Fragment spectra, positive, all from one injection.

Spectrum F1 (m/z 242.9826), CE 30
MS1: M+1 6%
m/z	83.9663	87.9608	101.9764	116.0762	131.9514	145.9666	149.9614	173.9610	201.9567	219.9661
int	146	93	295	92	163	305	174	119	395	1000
Likely inorganic or metal-containing ion. Eluted at 882 s.

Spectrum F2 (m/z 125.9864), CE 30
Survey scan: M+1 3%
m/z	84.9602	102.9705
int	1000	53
Reads as calcium adduct ion (CaC3H4NO2+). Eluted at 879 s.

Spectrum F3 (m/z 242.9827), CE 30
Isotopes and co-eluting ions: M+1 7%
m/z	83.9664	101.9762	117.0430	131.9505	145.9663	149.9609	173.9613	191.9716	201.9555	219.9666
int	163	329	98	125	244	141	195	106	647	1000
Likely inorganic or metal-containing ion. Eluted at 877 s.

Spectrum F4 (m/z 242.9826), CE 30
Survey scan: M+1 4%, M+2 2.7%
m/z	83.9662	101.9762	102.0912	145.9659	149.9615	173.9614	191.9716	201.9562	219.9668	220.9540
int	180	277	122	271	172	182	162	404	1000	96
Likely inorganic or metal-containing ion. Eluted at 903 s.

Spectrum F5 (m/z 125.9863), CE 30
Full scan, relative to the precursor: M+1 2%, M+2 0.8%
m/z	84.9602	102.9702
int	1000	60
Reads as calcium adduct ion (CaC3H4NO2+). Eluted at 888 s.

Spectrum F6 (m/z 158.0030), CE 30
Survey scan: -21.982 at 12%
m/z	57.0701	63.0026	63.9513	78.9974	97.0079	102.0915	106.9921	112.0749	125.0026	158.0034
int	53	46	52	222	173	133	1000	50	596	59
Not annotated. Eluted at 909 s.

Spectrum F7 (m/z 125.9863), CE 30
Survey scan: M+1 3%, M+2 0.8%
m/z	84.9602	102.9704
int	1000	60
Reads as calcium adduct ion (CaC3H4NO2+). Eluted at 905 s.

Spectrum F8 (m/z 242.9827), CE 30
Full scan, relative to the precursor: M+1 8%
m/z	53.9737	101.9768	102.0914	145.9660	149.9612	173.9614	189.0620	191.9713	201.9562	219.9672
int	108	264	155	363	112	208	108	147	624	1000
Likely inorganic or metal-containing ion. Eluted at 915 s.

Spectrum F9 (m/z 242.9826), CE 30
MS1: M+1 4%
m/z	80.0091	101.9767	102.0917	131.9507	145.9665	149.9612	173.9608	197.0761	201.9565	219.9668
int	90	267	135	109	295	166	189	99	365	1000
Likely inorganic or metal-containing ion. Eluted at 924 s.

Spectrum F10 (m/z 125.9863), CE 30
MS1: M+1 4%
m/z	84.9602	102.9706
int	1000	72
Reads as calcium adduct ion (CaC3H4NO2+). Eluted at 909 s.

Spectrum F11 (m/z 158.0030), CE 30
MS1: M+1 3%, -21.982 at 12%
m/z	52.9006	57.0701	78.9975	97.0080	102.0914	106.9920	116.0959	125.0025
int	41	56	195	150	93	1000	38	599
No confident match or formula. Eluted at 901 s.

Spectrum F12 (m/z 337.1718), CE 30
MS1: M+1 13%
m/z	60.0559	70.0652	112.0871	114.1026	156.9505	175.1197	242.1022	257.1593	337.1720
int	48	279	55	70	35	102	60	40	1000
Ion C12H25N4O7+, likely [M+H]+ of C12H24N4O7; structure open. Eluted at 916 s.
Assigned peaks: 70.0652 C4H8N+ | 112.0871 C5H10N3+ | 114.1026 C5H12N3+ | 175.1197 C6H15N4O2+ (loss of C6H10O5) | 242.1022 C11H16NO5+ (loss of CH9N3O2) | 337.1720 C12H25N4O7+ precursor
Structure candidates for C12H24N4O7 [M+H]+, most likely first: N2-Fructopyranosylarginine, N=C(N)NCCCC(NCC1(O)OCC(O)C(O)C1O)C(=O)O: 0.09 | NC(N)=NCCCC(NCC(=O)C(O)C(O)C(O)CO)C(=O)O: 0.04 | other: 0.87

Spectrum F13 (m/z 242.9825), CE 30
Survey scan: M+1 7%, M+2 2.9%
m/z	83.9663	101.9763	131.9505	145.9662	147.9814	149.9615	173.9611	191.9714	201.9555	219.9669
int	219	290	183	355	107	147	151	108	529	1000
Likely inorganic or metal-containing ion. Eluted at 890 s.

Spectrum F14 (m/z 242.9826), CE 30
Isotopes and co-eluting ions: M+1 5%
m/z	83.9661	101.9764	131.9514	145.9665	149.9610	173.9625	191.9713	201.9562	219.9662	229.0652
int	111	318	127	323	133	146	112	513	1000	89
Likely inorganic or metal-containing ion. Eluted at 907 s.

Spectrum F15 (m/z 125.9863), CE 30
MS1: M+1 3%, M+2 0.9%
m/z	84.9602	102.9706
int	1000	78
Reads as calcium adduct ion (CaC3H4NO2+). Eluted at 896 s.

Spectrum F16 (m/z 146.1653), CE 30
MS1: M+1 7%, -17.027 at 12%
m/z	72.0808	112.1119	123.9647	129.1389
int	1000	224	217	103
Likely spermidine, NCCCCNCCCN (C7H19N3, [M+H]+). Eluted at 885 s.
Assigned peaks: 72.0808 C4H10N+ (*CCCCN) | 129.1389 C7H17N2+ (loss of NH3)
Structure candidates for C7H19N3 [M+H]+, most likely first: spermidine, NCCCCNCCCN: 0.82 | other: 0.18

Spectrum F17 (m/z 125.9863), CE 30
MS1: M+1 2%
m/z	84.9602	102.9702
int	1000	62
Likely inorganic or metal-containing ion. Eluted at 921 s.

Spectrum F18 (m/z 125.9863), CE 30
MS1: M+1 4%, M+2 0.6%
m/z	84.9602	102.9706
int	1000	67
Reads as calcium adduct ion (CaC3H4NO2+). Eluted at 913 s.

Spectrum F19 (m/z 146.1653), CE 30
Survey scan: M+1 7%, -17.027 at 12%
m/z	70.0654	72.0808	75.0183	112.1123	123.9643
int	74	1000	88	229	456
Ion C7H20N3+, likely [M+H]+ of C7H19N3; structure open. Likely class: Organonitrogen compounds. Eluted at 914 s.
Assigned peaks: 70.0654 C4H8N+ (loss of C3H12N2) | 72.0808 C4H10N+ (loss of C3H10N2)
Structure candidates for C7H19N3 [M+H]+, most likely first: spermidine, NCCCCNCCCN: 0.30 | other: 0.70

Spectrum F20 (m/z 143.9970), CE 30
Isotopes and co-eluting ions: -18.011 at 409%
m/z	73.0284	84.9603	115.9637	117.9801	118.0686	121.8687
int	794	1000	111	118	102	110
Likely inorganic or metal-containing ion. Eluted at 916 s.

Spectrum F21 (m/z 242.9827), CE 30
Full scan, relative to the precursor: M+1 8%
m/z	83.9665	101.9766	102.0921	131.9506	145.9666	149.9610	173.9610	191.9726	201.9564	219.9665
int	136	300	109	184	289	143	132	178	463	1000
Likely inorganic or metal-containing ion. Eluted at 894 s.

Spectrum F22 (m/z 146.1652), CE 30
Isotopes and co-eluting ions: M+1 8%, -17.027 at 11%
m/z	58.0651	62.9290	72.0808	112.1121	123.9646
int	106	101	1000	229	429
Ion C7H20N3+, likely [M+H]+ of C7H19N3; structure open. Eluted at 922 s.
Assigned peaks: 58.0651 C3H8N+ (loss of C4H12N2) | 72.0808 C4H10N+ (loss of C3H10N2)
Structure candidates for C7H19N3 [M+H]+, most likely first: spermidine, NCCCCNCCCN: 0.30 | other: 0.70

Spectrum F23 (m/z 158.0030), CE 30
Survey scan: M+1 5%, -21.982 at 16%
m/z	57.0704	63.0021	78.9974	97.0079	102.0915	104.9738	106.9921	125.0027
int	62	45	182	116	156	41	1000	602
Unassigned. Eluted at 880 s.

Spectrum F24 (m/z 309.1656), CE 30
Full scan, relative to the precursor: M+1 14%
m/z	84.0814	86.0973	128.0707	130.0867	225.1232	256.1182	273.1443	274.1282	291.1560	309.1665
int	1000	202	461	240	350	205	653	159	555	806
Likely fructosyl-lysine, NC(CCCCNCC(=O)C(O)C(O)C(O)CO)C(=O)O (C12H24N2O7, [M+H]+). Eluted at 876 s.
Assigned peaks: 84.0814 C5H10N+ | 86.0973 C5H12N+ | 128.0707 C6H10NO2+ (loss of C6H15NO5) | 130.0867 C6H12NO2+ (*CCCCC(N)C(=O)O) | 225.1232 C11H17N2O3+ (loss of CH8O4) | 256.1182 C12H18NO5+ (loss of 2 H2O + NH3) | 273.1443 C12H21N2O5+ (loss of 2 H2O) | 274.1282 C12H20NO6+ (loss of H2O + NH3) | 291.1560 C12H23N2O6+ (loss of H2O) | 309.1665 C12H25N2O7+ precursor
Structure candidates for C12H24N2O7 [M+H]+, most likely first: fructosyl-lysine, NC(CCCCNCC(=O)C(O)C(O)C(O)CO)C(=O)O: 0.79 | other: 0.21

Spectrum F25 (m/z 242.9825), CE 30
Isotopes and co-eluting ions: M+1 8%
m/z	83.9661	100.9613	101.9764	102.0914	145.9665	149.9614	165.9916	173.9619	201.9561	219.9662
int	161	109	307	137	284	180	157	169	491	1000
Likely inorganic or metal-containing ion. Eluted at 919 s.

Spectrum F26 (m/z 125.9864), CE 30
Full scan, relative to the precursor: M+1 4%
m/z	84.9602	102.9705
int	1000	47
Reads as calcium adduct ion (CaC3H4NO2+). Eluted at 917 s.

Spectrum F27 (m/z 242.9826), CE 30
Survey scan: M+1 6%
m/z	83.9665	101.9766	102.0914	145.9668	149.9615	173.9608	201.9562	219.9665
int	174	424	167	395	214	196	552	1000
Likely inorganic or metal-containing ion. Eluted at 899 s.

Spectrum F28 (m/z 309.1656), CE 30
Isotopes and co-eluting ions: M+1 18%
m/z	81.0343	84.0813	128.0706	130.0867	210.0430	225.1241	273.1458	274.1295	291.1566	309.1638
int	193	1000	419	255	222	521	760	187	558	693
Mass differences fit H2O + NH3 to 274.1295. Small ions: 130.0867 C6H12NO2+, 128.0706 C6H10NO2+, 84.0813 C5H10N+. Commonly read as 84.0813 (lysine or pipecolate immonium), though other structures fit. Eluted at 893 s.

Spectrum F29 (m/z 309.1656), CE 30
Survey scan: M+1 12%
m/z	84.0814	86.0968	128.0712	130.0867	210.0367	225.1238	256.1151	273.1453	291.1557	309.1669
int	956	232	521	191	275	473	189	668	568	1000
[M+H]+ of C12H24N2O7; a weak lead is fructosyl-lysine, NC(CCCCNCC(=O)C(O)C(O)C(O)CO)C(=O)O or something close to it. Eluted at 885 s.
Assigned peaks: 84.0814 C5H10N+ | 86.0968 C5H12N+ | 128.0712 C6H10NO2+ (loss of C6H15NO5) | 130.0867 C6H12NO2+ (loss of C6H13NO5) | 225.1238 C11H17N2O3+ (loss of CH8O4) | 273.1453 C12H21N2O5+ (loss of 2 H2O) | 291.1557 C12H23N2O6+ (loss of H2O) | 309.1669 C12H25N2O7+ precursor
Structure candidates for C12H24N2O7 [M+H]+, most likely first: fructosyl-lysine, NC(CCCCNCC(=O)C(O)C(O)C(O)CO)C(=O)O: 0.47 | NC(CCCCNC(C=O)C(O)C(O)C(O)CO)C(=O)O: 0.04 | NC(CCCCNCC1(O)OCC(O)C(O)C1O)C(=O)O: 0.03 | NCCCCC(NCC(=O)C(O)C(O)C(O)CO)C(=O)O: 0.03 | other: 0.43

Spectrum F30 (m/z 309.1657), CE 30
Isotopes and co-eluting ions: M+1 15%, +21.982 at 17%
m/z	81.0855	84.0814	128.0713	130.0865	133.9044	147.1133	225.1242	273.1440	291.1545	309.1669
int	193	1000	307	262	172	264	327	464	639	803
[M+H]+ of C12H24N2O7; a weak lead is fructosyl-lysine, NC(CCCCNCC(=O)C(O)C(O)C(O)CO)C(=O)O or something close to it. Eluted at 902 s.
Assigned peaks: 84.0814 C5H10N+ | 128.0713 C6H10NO2+ (loss of C6H15NO5) | 130.0865 C6H12NO2+ (loss of C6H13NO5) | 147.1133 C6H15N2O2+ (loss of C6H10O5) | 225.1242 C11H17N2O3+ (loss of CH8O4) | 273.1440 C12H21N2O5+ (loss of 2 H2O) | 291.1545 C12H23N2O6+ (loss of H2O) | 309.1669 C12H25N2O7+ precursor
Structure candidates for C12H24N2O7 [M+H]+, most likely first: fructosyl-lysine, NC(CCCCNCC(=O)C(O)C(O)C(O)CO)C(=O)O: 0.47 | NC(CCCCNC(C=O)C(O)C(O)C(O)CO)C(=O)O: 0.04 | NC(CCCCNCC1(O)OCC(O)C(O)C1O)C(=O)O: 0.03 | NCCCCC(NCC(=O)C(O)C(O)C(O)CO)C(=O)O: 0.03 | other: 0.43

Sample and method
Acquired on: Thermo Q Exactive HF hybrid Orbitrap
Run type: pooled QC
Sample: material: Feces; chromatography: HILIC; XBridge BEH Amide (100 x 2.1mm,2.5um)
Title: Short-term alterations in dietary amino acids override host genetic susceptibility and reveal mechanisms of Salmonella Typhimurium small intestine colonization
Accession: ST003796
